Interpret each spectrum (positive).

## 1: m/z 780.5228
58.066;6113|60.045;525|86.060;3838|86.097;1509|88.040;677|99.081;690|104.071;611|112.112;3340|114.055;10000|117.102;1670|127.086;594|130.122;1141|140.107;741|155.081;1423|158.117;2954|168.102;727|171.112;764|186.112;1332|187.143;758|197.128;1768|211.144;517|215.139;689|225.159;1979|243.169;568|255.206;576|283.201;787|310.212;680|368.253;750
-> Small ions: 117.102 C5H13N2O+, 114.055 C5H8NO2+, 112.112 C7H14N+, 104.071 C4H10NO2+, 88.040 C3H6NO2+, 86.097 C5H12N+, 86.060 C4H8NO+, 60.045 C2H6NO+, 58.066 C3H8N+. Retention 4.5 min.

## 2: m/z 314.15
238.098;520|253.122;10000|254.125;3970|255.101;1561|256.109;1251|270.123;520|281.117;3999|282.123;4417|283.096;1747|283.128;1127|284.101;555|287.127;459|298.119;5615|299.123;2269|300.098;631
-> Unknown. Retention 4.5 min.

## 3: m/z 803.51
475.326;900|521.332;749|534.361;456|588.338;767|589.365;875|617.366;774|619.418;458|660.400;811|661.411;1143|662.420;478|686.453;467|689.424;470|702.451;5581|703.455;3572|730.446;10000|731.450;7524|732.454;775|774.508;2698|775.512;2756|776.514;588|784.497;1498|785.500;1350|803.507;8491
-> Tentatively Comptonellin E, C=CC(C)CC1NC(=O)C(CC(C)C(C)O)N(C)C(=O)C(C)N(C)C(=O)C(C(C)CC)NC(=O)C(C(O)C(C)C)NC(=O)C(C)N(C)C(=O)C(C)N(C)C1=O or a related isomer (C39H69N7O9, [M+Na]+). Class: Carboxylic acids and derivatives. What was isolated is the M+1 isotope of that ion. Retention 4.5 min.

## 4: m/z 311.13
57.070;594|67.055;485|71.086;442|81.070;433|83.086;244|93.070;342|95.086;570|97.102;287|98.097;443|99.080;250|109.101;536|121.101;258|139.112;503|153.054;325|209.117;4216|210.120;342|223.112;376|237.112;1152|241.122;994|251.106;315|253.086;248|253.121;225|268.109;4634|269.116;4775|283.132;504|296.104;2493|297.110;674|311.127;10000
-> Small ions: 121.101 C9H13+, 109.101 C8H13+, 98.097 C6H12N+, 97.102 C7H13+, 95.086 C7H11+, 93.070 C7H9+, 83.086 C6H11+, 81.070 C6H9+, 71.086 C5H11+, 67.055 C5H7+, 57.070 C4H9+. Retention 4.5 min.

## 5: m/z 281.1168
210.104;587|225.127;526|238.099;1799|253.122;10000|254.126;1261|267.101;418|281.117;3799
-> Unassigned. Retention 4.5 min.

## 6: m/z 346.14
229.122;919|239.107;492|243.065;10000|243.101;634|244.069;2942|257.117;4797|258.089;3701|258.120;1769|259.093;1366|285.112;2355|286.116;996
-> Not annotated. Retention 4.5 min.

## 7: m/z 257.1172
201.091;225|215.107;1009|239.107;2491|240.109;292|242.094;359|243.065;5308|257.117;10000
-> No annotation. Retention 4.5 min.

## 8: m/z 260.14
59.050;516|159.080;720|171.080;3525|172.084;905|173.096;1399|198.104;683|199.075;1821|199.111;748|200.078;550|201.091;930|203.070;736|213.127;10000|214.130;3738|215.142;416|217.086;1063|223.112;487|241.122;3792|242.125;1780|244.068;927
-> Likely calcium adduct ion: CaC10H24N2O3+. Retention 4.5 min.

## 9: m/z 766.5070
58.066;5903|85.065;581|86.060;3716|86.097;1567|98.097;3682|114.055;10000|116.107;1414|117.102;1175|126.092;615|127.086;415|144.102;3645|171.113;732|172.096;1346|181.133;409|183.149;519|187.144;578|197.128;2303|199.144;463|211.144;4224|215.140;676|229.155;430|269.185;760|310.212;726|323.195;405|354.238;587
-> Small ions: 126.092 C7H12NO+, 117.102 C5H13N2O+, 114.055 C5H8NO2+, 98.097 C6H12N+, 86.097 C5H12N+, 86.060 C4H8NO+, 58.066 C3H8N+. Retention 4.4 min.

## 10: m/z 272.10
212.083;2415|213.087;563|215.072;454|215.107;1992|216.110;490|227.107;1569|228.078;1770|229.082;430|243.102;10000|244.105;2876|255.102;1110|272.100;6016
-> Likely formula C16H14O4 ([M+H]+, ion C16H15O4+). What was isolated is the M+1 isotope of that ion. Retention 4.5 min.

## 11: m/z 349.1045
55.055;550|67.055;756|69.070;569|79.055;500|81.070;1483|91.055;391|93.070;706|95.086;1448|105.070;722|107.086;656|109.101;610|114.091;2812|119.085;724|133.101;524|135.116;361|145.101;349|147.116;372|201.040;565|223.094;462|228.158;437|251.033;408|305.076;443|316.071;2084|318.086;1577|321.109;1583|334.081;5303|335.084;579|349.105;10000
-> Small ions: 147.116 C11H15+, 145.101 C11H13+, 133.101 C10H13+, 119.085 C9H11+, 109.101 C8H13+, 107.086 C8H11+, 105.070 C8H9+, 95.086 C7H11+, 93.070 C7H9+, 91.055 C7H7+, 81.070 C6H9+, 79.055 C6H7+, 69.070 C5H9+, 67.055 C5H7+, 55.055 C4H7+. Retention 4.4 min.

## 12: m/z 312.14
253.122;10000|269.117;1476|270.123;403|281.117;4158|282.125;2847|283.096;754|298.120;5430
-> Reads as metal adduct ion. Retention 4.4 min.

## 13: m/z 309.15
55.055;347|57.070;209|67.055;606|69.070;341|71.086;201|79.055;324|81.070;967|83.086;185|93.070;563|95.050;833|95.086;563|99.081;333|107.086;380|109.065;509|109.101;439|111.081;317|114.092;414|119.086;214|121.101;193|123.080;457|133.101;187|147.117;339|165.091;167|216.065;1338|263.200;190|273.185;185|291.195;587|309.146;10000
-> Small ions: 147.117 C11H15+, 133.101 C10H13+, 121.101 C9H13+, 119.086 C9H11+, 109.101 C8H13+, 107.086 C8H11+, 99.081 C6H11O+, 95.086 C7H11+, 95.050 C6H7O+, 93.070 C7H9+, 83.086 C6H11+, 81.070 C6H9+, 79.055 C6H7+, 71.086 C5H11+, 69.070 C5H9+, 67.055 C5H7+, 57.070 C4H9+, 55.055 C4H7+. Retention 4.4 min.

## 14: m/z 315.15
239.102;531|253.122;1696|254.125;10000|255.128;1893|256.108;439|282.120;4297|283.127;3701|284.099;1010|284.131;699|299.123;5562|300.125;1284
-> Best ion formula, uncertain: C19H21O4+. What was isolated is the M+2 isotope of that ion. Retention 4.5 min.

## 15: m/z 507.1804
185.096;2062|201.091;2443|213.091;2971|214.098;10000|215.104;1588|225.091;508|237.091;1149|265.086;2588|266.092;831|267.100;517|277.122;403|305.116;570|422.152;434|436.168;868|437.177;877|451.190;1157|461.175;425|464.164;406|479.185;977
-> Not annotated. Retention 4.4 min.

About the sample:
Sample origin: Euphorbiaceae
MS platform: Q-Exactive Plus
Preparation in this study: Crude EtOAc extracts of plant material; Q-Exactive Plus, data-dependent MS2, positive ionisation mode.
Material: plant crude extract
Method: Q-Exactive Plus, ddMS2, positive mode
Setting: New Caledonia
Extract: ethyl acetate
Title: New Caledonian Euphorbiaceae part1
Keywords: euphorbiaceae, new-caledonia
